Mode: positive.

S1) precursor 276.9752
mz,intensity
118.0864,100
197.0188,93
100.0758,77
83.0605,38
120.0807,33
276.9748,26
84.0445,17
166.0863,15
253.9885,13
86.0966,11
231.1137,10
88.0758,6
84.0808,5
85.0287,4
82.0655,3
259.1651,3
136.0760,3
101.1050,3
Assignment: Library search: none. Formula: undetermined. Losses from the precursor: SO3 to 197.0188. Retention time: 0.8 min.

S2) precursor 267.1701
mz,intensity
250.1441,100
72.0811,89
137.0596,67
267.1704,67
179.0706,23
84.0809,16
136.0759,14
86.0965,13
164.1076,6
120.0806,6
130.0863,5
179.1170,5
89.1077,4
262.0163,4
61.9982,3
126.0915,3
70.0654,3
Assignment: [M+H]+ of C14H22N2O3, probably COc1cc(CCC(=O)NCCCCN)ccc1O. Likely class: Phenols. Estimated probability 0.75. Retention time: 0.7 min.
Structure candidates for C14H22N2O3 [M+H]+, most likely first: COc1cc(CCC(=O)NCCCCN)ccc1O (0.75); something else (0.25)
Annotated peaks: 72.0811 = C4H10N+ (*CCCCN); 84.0809 = C5H10N+ loss of C9H13NO3; 86.0965 = C5H12N+ loss of C9H11NO3; 89.1077 = C4H13N2+ (*NCCCCN); 120.0806 = C8H10N+ loss of C6H13NO3; 130.0863 = C6H12NO2+ loss of C8H11NO; 136.0759 = C8H10NO+ loss of C6H13NO2; 137.0596 = C8H9O2+ (*Cc1ccc(O)c(OC)c1); 164.1076 = C10H14NO+ loss of C4H9NO2; 179.0706 = C10H11O3+ (*C(=O)CCc1ccc(O)c(OC)c1); 250.1441 = C14H20NO3+ loss of NH3; 267.1704 = C14H23N2O3+ (precursor)

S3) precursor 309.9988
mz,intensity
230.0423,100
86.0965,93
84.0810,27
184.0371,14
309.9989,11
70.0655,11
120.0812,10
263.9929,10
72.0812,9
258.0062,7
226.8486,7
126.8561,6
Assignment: The ion is C10H9NNaO7S+. Another ion of the same compound would help confirm this. Retention time: 0.9 min.

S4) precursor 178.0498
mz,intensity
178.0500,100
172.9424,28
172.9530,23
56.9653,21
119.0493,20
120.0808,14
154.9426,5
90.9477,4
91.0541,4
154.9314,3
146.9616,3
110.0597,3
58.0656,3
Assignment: The ion is C9H8NO3+. May be an in-source fragment. Retention time: 0.9 min.

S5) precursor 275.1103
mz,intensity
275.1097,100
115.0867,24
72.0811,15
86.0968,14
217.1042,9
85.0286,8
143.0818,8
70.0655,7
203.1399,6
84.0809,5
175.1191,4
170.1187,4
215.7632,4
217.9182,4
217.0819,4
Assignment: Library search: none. Candidate ion formulas, none certain: C8H15N6O5+, score 0.22. Fragments with one fitting formula: 143.0818 C6H11N2O2+, 115.0867 C5H11N2O+, 86.0968 C5H12N+, 85.0286 C4H5O2+, 84.0809 C5H10N+, 72.0811 C4H10N+, 70.0655 C4H8N+. Retention time: 0.9 min.

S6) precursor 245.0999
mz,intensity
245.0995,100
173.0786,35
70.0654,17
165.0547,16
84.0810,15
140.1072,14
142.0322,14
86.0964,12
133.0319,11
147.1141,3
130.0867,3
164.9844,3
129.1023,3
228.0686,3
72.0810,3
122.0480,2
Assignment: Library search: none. Formula: undetermined. Fragments with one fitting formula: 140.1072 C8H14NO+, 129.1023 C6H13N2O+, 86.0964 C5H12N+, 84.0810 C5H10N+, 72.0810 C4H10N+, 70.0654 C4H8N+. Retention time: 0.9 min.

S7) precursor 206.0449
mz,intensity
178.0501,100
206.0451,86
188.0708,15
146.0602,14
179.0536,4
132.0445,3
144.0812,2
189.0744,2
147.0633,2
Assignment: [M+H]+ of C10H7NO4, probably xanthurenic acid, O=C(O)c1cc(O)c2cccc(O)c2n1. Estimated probability 0.75. Retention time: 0.9 min.
Structure candidates for C10H7NO4 [M+H]+, most likely first: xanthurenic acid, O=C(O)c1cc(O)c2cccc(O)c2n1 (0.75); something else (0.25)
Annotated peaks: 178.0501 = C9H8NO3+ loss of CO; 206.0451 = C10H8NO4+ (precursor)

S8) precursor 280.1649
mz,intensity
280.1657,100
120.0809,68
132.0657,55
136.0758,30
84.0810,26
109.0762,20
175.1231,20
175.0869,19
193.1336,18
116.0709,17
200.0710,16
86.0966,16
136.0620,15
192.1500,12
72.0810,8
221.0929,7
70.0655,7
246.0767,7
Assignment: Ion formula probably C14H22N3O3+. Estimated probability 0.62. Retention time: 0.7 min.
Annotated peaks: 70.0655 = C4H8N+; 72.0810 = C4H10N+; 84.0810 = C5H10N+ loss of C9H12N2O3; 86.0966 = C5H12N+ loss of C9H10N2O3; 109.0762 = C6H9N2+ loss of C8H13NO3; 116.0709 = C5H10NO2+ loss of C9H12N2O; 120.0809 = C8H10N+ loss of C6H12N2O3; 132.0657 = C5H10NO3+ loss of C9H12N2; 136.0758 = C8H10NO+ loss of C6H12N2O2; 175.0869 = C10H11N2O+ loss of C4H11NO2; 175.1231 = C11H15N2+ loss of C3H7NO3; 192.1500 = C11H18N3+ loss of C3H4O3; 193.1336 = C11H17N2O+ loss of C3H5NO2; 221.0929 = C11H13N2O3+ loss of C3H9N; 280.1657 = C14H22N3O3+ (precursor)

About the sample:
Organism or sample type: Mus musculus
Instrument: Q Exactive
Method: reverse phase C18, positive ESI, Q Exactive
Extract: methanol-water (1:1)
Project: ABX 3D Mouse Plates 1-16
